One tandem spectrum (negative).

{"title": "F1", "precursor": 936.5456, "precursor_charge": "1-", "ms2": [[102.9550, 1000], [197.1162, 42, "C11H17O3-"], [427.8791, 44], [536.2046, 72], [862.7056, 46]]}
Assignment: Best ion formula, uncertain: C49H85ClNNaO10P-. This ion alone may not settle the call. It comes off at 594 s. CE 25.

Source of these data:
Species: Mus musculus
Acquired on: Thermo Q Exactive Plus Orbitrap
Study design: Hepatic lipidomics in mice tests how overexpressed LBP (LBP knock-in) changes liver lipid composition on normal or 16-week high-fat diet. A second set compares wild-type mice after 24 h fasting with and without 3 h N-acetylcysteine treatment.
Run details: material: liver; treatment: high-fat diet; method: negative mode, reversed phase C18; genotype: LBP overexpression knock-in (LBP KI/KI); time: 16 weeks
Study: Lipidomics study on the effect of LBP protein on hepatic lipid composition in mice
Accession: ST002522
